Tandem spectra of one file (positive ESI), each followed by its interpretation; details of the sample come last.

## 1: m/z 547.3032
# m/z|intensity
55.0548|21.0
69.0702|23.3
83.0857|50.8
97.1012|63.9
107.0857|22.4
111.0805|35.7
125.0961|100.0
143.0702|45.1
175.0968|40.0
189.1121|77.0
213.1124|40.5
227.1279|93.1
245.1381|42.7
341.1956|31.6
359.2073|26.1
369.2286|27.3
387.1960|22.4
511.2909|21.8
Small ions: 111.0805 C7H11O+, 107.0857 C8H11+, 97.1012 C7H13+, 83.0857 C6H11+, 69.0702 C5H9+, 55.0548 C4H7+. Formula candidates: C27H48O9P+ (96% of fragment height); C29H43N2O8+ (96% of fragment height); C26H47N2O8S+ (96% of fragment height). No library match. Eluted at 266 s.

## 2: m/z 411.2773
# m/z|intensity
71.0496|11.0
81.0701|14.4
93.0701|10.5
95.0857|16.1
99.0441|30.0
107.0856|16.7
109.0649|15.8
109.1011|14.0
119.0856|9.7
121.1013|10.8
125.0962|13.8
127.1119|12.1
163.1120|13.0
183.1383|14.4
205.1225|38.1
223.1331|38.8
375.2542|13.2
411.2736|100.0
Small ions: 163.1120 C11H15O+, 127.1119 C8H15O+, 119.0856 C9H11+, 109.1011 C8H13+, 109.0649 C7H9O+, 107.0856 C8H11+, 99.0441 C5H7O2+, 95.0857 C7H11+, 93.0701 C7H9+, 81.0701 C6H9+, 71.0496 C4H7O+. Formula candidates: C22H40N2O3P+ (95% of fragment height); C20H43O6S+ (95% of fragment height). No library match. Eluted at 269 s.

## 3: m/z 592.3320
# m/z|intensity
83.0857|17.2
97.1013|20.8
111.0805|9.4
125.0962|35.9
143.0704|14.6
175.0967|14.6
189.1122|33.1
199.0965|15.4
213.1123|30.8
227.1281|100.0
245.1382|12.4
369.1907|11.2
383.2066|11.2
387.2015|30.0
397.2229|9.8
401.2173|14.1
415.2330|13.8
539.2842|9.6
Ion formula probably C28H50NO12+. Eluted at 273 s.
Peaks: 539.2842: C28H43O10+ loss of 2 H2O + NH3 | 415.2330: C21H35O8+ loss of C7H15NO4 | 401.2173: C20H33O8+ loss of C8H17NO4 | 397.2229: C21H33O7+ loss of C7H17NO5 | 387.2015: C19H31O8+ | 383.2066: C20H31O7+ | 369.1907: C19H29O7+ | 245.1382: C12H21O5+ | 227.1281: C12H19O4+ | 213.1123: C11H17O4+ | 199.0965: C10H15O4+ | 189.1122: C9H17O4+ | 175.0967: C8H15O4+ | 143.0704: C7H11O3+ | 111.0805: C7H11O+ | 97.1013: C7H13+ | 83.0857: C6H11+

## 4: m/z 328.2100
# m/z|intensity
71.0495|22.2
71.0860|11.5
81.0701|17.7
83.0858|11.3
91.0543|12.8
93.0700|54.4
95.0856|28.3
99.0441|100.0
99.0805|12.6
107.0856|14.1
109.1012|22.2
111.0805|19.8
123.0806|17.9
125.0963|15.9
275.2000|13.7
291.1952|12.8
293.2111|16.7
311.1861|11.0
Ion formula probably C17H30NO5+. This scan alone may not settle the call. Estimated probability 0.71. Eluted at 269 s.
Peaks: 311.1861: C17H27O5+ loss of NH3 | 111.0805: C7H11O+ | 109.1012: C8H13+ | 107.0856: C8H11+ | 99.0805: C6H11O+ | 99.0441: C5H7O2+ | 95.0856: C7H11+ | 93.0700: C7H9+ | 91.0543: C7H7+ | 83.0858: C6H11+ | 81.0701: C6H9+ | 71.0860: C5H11+ | 71.0495: C4H7O+

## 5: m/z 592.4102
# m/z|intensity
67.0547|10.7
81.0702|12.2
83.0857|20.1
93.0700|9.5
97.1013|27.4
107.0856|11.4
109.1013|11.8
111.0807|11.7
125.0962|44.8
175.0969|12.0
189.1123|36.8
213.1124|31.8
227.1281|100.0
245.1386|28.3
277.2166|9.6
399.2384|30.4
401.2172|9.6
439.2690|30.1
Small ions: 111.0807 C7H11O+, 109.1013 C8H13+, 107.0856 C8H11+, 97.1013 C7H13+, 93.0700 C7H9+, 83.0857 C6H11+, 81.0702 C6H9+, 67.0547 C5H7+. No formula scored well. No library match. Eluted at 270 s.

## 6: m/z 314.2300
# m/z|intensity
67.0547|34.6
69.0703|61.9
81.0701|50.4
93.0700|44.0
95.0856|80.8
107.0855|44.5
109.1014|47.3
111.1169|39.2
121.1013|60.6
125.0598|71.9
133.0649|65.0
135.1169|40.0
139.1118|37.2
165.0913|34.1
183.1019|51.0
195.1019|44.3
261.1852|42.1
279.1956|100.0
Ion formula probably C17H32NO4+. Estimated probability 0.71. Eluted at 275 s.
Peaks: 279.1956: C17H27O3+ loss of H2O + NH3 | 261.1852: C17H25O2+ loss of 2 H2O + NH3 | 183.1019: C10H15O3+ loss of C7H17NO | 165.0913: C10H13O2+ loss of C7H19NO2 | 139.1118: C9H15O+ loss of C8H17NO3 | 135.1169: C10H15+ loss of C7H17NO4 | 133.0649: C9H9O+ loss of C8H23NO3 | 125.0598: C7H9O2+ loss of C10H23NO2 | 111.1169: C8H15+ | 109.1014: C8H13+ | 107.0855: C8H11+ | 95.0856: C7H11+ | 93.0700: C7H9+ | 81.0701: C6H9+ | 69.0703: C5H9+ | 67.0547: C5H7+

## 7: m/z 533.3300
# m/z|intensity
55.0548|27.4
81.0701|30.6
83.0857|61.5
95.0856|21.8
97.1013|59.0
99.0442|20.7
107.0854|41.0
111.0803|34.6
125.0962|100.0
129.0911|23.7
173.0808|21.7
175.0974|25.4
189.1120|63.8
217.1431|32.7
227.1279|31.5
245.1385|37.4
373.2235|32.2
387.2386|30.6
Ion formula probably C27H49O10+. Eluted at 270 s.
Peaks: 387.2386: C20H35O7+ loss of C7H14O3 | 373.2235: C19H33O7+ loss of C8H16O3 | 245.1385: C12H21O5+ | 227.1279: C12H19O4+ | 217.1431: C11H21O4+ | 189.1120: C9H17O4+ | 175.0974: C8H15O4+ | 173.0808: C8H13O4+ | 129.0911: C7H13O2+ | 111.0803: C7H11O+ | 107.0854: C8H11+ | 99.0442: C5H7O2+ | 97.1013: C7H13+ | 95.0856: C7H11+ | 83.0857: C6H11+ | 81.0701: C6H9+ | 55.0548: C4H7+

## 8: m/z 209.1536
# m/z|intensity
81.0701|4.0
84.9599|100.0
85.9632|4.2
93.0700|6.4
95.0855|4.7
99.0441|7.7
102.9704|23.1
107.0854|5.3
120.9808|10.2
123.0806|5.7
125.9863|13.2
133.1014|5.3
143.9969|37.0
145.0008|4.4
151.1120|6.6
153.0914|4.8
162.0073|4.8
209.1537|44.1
Composition C13H21O2+; not identified further. This scan alone may not settle the call. Much of the strong signal is not assigned to this ion. Eluted at 270 s.

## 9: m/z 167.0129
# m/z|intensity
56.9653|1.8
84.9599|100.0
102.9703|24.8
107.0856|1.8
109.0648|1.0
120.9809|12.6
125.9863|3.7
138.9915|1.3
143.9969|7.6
Likely inorganic or metal-containing ion. Estimated probability 0.80. Eluted at 272 s.

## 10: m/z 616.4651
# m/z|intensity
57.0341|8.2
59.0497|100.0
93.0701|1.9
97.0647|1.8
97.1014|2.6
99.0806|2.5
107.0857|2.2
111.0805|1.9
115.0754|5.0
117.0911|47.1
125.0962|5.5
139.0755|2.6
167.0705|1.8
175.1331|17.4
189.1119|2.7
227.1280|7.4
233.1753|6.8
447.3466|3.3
[M+NH4]+ of C30H62O11, probably PPG (10), CC(O)COC(C)COC(C)COC(C)COC(C)COC(C)COC(C)COC(C)COC(C)COC(C)CO. Class: Organooxygen compounds. Estimated probability 0.80. Eluted at 267 s.
Possible structures for C30H62O11 [M+NH4]+ (probability): PPG (10), CC(O)COC(C)COC(C)COC(C)COC(C)COC(C)COC(C)COC(C)COC(C)COC(C)CO: 0.80 | CC(O)COC(C)COC(C)COC(C)COC(C)COCC(C)OCC(C)OCC(C)OCC(C)OCC(C)O: 0.06 | none of these: 0.14
Peaks: 233.1753: C12H25O4+ | 227.1280: C12H19O4+ | 175.1331: C9H19O3+ | 117.0911: C6H13O2+ | 115.0754: C6H11O2+ | 59.0497: C3H7O+ | 57.0341: C3H5O+

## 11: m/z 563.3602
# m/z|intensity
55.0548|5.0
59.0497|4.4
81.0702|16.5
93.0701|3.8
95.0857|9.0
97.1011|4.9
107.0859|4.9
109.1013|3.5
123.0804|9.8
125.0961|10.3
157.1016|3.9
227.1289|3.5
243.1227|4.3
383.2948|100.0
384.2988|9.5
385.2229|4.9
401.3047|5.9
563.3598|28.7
Small ions: 95.0857 C7H11+, 81.0702 C6H9+. Formula candidates: C32H51O8+ (94% of fragment height). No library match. Eluted at 270 s.

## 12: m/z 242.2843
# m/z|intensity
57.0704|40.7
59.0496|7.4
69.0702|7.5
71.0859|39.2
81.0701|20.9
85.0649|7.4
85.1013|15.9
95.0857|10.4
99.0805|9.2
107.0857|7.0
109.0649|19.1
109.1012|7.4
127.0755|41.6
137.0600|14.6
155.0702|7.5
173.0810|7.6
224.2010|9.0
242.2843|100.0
Composition C16H36N+; not identified further. Eluted at 276 s.

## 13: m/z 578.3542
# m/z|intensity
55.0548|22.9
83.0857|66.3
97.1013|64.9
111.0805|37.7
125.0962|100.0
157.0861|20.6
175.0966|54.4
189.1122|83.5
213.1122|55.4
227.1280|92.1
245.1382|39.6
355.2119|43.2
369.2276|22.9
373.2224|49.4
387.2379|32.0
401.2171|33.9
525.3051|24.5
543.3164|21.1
Ion formula probably C28H52NO11+. Eluted at 276 s.
Peaks: 543.3164: C28H47O10+ loss of H2O + NH3 | 525.3051: C28H45O9+ loss of 2 H2O + NH3 | 401.2171: C20H33O8+ loss of C8H19NO3 | 387.2379: C20H35O7+ loss of C8H17NO4 | 373.2224: C19H33O7+ | 369.2276: C20H33O6+ | 355.2119: C19H31O6+ | 245.1382: C12H21O5+ | 227.1280: C12H19O4+ | 213.1122: C11H17O4+ | 189.1122: C9H17O4+ | 175.0966: C8H15O4+ | 157.0861: C8H13O3+ | 111.0805: C7H11O+ | 97.1013: C7H13+ | 83.0857: C6H11+ | 55.0548: C4H7+

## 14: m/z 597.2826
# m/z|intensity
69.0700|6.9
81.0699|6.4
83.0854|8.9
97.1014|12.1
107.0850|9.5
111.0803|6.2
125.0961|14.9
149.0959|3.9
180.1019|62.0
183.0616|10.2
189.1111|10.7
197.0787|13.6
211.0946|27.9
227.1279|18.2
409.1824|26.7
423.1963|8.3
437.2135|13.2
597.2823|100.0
Small ions: 107.0850 C8H11+, 97.1014 C7H13+, 83.0854 C6H11+, 81.0699 C6H9+, 69.0700 C5H9+. No formula scored well. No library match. Eluted at 274 s.

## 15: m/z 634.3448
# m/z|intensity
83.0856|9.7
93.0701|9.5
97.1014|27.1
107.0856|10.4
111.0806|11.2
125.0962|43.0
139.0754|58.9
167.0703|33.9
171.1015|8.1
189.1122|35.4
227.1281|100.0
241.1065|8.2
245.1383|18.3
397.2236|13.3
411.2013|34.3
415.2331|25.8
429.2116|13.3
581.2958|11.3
Ion formula probably C30H52NO13+. Estimated probability 0.69. Eluted at 268 s.
Peaks: 581.2958: C30H45O11+ loss of 2 H2O + NH3 | 429.2116: C21H33O9+ | 415.2331: C21H35O8+ | 411.2013: C21H31O8+ | 397.2236: C21H33O7+ | 245.1383: C12H21O5+ | 241.1065: C12H17O5+ | 227.1281: C12H19O4+ | 189.1122: C9H17O4+ | 171.1015: C9H15O3+ | 167.0703: C9H11O3+ | 139.0754: C8H11O2+ | 111.0806: C7H11O+ | 107.0856: C8H11+ | 97.1014: C7H13+ | 93.0701: C7H9+ | 83.0856: C6H11+

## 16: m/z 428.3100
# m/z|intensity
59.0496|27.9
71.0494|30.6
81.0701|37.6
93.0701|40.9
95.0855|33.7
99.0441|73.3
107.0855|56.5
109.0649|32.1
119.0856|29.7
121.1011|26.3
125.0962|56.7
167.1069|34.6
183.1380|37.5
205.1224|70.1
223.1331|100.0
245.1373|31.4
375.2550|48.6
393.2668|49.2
Small ions: 119.0856 C9H11+, 109.0649 C7H9O+, 107.0855 C8H11+, 99.0441 C5H7O2+, 95.0855 C7H11+, 93.0701 C7H9+, 81.0701 C6H9+, 71.0494 C4H7O+, 59.0496 C3H7O+. No formula scored well. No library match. Eluted at 267 s.

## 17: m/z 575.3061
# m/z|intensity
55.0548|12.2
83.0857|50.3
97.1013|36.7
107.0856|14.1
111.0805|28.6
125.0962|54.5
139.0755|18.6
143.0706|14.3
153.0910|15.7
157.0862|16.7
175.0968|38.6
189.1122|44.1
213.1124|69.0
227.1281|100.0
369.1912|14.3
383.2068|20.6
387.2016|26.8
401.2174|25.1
Ion formula probably C28H47O12+. Eluted at 272 s.
Peaks: 401.2174: C20H33O8+ loss of C8H14O4 | 387.2016: C19H31O8+ loss of C9H16O4 | 383.2068: C20H31O7+ loss of C8H16O5 | 369.1912: C19H29O7+ | 227.1281: C12H19O4+ | 213.1124: C11H17O4+ | 189.1122: C9H17O4+ | 175.0968: C8H15O4+ | 157.0862: C8H13O3+ | 153.0910: C9H13O2+ | 143.0706: C7H11O3+ | 139.0755: C8H11O2+ | 111.0805: C7H11O+ | 107.0856: C8H11+ | 97.1013: C7H13+ | 83.0857: C6H11+ | 55.0548: C4H7+

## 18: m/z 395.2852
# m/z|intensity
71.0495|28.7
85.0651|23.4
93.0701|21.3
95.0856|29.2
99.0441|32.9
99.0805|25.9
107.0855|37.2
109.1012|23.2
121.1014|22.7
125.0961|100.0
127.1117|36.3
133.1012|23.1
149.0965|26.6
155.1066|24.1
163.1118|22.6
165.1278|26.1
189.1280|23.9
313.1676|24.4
Small ions: 165.1278 C11H17O+, 149.0965 C10H13O+, 109.1012 C8H13+, 107.0855 C8H11+, 99.0805 C6H11O+, 95.0856 C7H11+, 93.0701 C7H9+, 85.0651 C5H9O+, 71.0495 C4H7O+. No formula scored well. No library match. Eluted at 271 s.

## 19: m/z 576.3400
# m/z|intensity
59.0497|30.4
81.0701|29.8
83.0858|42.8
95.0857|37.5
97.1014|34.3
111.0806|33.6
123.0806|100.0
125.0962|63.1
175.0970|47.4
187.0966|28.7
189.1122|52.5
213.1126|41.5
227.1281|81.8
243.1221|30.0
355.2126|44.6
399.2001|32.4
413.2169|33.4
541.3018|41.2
Ion formula probably C28H50NO11+. Estimated probability 0.56. Eluted at 268 s.
Peaks: 541.3018: C28H45O10+ loss of H2O + NH3 | 413.2169: C21H33O8+ loss of C7H17NO3 | 399.2001: C20H31O8+ loss of C8H19NO3 | 355.2126: C19H31O6+ | 243.1221: C12H19O5+ | 227.1281: C12H19O4+ | 213.1126: C11H17O4+ | 189.1122: C9H17O4+ | 187.0966: C9H15O4+ | 175.0970: C8H15O4+ | 111.0806: C7H11O+ | 97.1014: C7H13+ | 95.0857: C7H11+ | 83.0858: C6H11+ | 81.0701: C6H9+ | 59.0497: C3H7O+

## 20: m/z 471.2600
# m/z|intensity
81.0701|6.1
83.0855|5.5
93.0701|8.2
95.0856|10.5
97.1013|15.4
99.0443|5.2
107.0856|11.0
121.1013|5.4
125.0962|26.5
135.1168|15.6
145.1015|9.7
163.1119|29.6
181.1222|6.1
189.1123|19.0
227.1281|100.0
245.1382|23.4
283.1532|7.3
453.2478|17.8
Likely formula C24H38O9 ([M+H]+, ion C24H39O9+). Estimated probability 0.83. Eluted at 266 s.
Peaks: 453.2478: C24H37O8+ loss of H2O | 283.1532: C15H23O5+ loss of C9H16O4 | 245.1382: C12H21O5+ | 227.1281: C12H19O4+ | 189.1123: C9H17O4+ | 181.1222: C11H17O2+ | 163.1119: C11H15O+ | 145.1015: C11H13+ | 135.1168: C10H15+ | 107.0856: C8H11+ | 99.0443: C5H7O2+ | 97.1013: C7H13+ | 95.0856: C7H11+ | 93.0701: C7H9+ | 83.0855: C6H11+ | 81.0701: C6H9+

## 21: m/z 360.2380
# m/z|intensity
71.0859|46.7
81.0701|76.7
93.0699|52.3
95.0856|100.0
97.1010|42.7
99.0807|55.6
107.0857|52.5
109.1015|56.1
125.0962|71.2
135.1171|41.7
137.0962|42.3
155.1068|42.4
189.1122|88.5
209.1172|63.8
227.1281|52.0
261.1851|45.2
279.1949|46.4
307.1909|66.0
A weak lead: FA 18:3;O4, C18H30O6, [M+NH4]+. Estimated probability 0.57. Eluted at 270 s.
Peaks: 307.1909: C18H27O4+ loss of 2 H2O + NH3 | 279.1949: C17H27O3+ loss of CH7NO3 | 261.1851: C17H25O2+ loss of CH9NO4 | 227.1281: C12H19O4+ loss of C6H15NO2 | 189.1122: C9H17O4+ loss of C9H17NO2 | 155.1068: C9H15O2+ | 137.0962: C9H13O+ | 135.1171: C10H15+ | 109.1015: C8H13+ | 107.0857: C8H11+ | 99.0807: C6H11O+ | 97.1010: C7H13+ | 95.0856: C7H11+ | 93.0699: C7H9+ | 81.0701: C6H9+ | 71.0859: C5H11+

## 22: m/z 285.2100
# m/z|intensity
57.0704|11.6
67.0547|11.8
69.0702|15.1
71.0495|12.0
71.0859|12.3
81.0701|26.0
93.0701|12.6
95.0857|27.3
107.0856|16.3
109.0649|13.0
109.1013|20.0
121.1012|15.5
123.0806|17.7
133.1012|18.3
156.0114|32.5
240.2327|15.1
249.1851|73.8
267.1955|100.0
Small ions: 109.1013 C8H13+, 107.0856 C8H11+, 95.0857 C7H11+, 93.0701 C7H9+, 81.0701 C6H9+, 71.0859 C5H11+, 71.0495 C4H7O+, 69.0702 C5H9+, 67.0547 C5H7+, 57.0704 C4H9+. No formula scored well. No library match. Eluted at 273 s.

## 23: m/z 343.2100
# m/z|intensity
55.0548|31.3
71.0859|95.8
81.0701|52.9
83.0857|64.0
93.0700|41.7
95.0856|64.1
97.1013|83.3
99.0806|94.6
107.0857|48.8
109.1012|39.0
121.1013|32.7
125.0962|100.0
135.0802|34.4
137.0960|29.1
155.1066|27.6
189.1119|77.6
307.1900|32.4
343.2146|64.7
Precursor loses 2 H2O to 307.1900. Small ions: 109.1012 C8H13+, 107.0857 C8H11+, 99.0806 C6H11O+, 97.1013 C7H13+, 95.0856 C7H11+, 93.0700 C7H9+, 83.0857 C6H11+, 81.0701 C6H9+, 71.0859 C5H11+, 55.0548 C4H7+. Formula candidates: C18H31O6+ (100% of fragment height). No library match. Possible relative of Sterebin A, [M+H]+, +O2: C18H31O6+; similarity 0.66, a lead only. Eluted at 274 s.

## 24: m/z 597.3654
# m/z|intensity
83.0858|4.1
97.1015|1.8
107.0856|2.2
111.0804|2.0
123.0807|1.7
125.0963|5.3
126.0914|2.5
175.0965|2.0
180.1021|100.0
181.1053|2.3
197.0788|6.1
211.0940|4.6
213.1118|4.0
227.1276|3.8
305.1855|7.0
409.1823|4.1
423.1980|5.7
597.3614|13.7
[M+H]+ of C33H48N4O6, probably Stercobilinogen, CCC1C(=O)NC(Cc2[nH]c(Cc3[nH]c(CC4NC(=O)C(C)C4CC)c(C)c3CCC(=O)O)c(CCC(=O)O)c2C)C1C. Estimated probability 0.71. Eluted at 271 s.
Possible structures for C33H48N4O6 [M+H]+ (probability): Stercobilinogen, CCC1C(=O)NC(Cc2[nH]c(Cc3[nH]c(CC4NC(=O)C(C)C4CC)c(C)c3CCC(=O)O)c(CCC(=O)O)c2C)C1C: 0.71 | none of these: 0.29
Peaks: 597.3614: precursor | 305.1855: C17H25N2O3+ | 180.1021: C10H14NO2+ | 83.0858: C6H11+

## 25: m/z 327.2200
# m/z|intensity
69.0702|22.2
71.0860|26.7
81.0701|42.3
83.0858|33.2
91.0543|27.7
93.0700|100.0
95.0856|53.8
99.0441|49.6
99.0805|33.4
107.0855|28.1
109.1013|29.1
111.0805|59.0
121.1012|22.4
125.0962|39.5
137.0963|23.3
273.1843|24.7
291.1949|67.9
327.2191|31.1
Small ions: 137.0963 C9H13O+, 109.1013 C8H13+, 107.0855 C8H11+, 99.0805 C6H11O+, 95.0856 C7H11+, 93.0700 C7H9+, 91.0543 C7H7+, 83.0858 C6H11+, 81.0701 C6H9+, 71.0860 C5H11+, 69.0702 C5H9+. Often a marker: 91.0543 (benzyl or tropylium); isomers are possible. No formula scored well. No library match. Eluted at 272 s.

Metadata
Source: Homo sapiens
Instrument: Q Exactive
Preparation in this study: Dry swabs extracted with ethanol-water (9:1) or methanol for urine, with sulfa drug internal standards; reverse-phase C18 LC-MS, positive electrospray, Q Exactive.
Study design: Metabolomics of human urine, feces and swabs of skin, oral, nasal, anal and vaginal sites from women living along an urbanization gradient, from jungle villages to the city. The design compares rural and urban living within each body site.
Method: C18 positive ESI, Q Exactive
Extract: ethanol-water (9:1)
Material: arm skin
Clinical group: healthy
Data set: Amerindians UrbanizationGradient
Tags: feces, urine, skin, urban
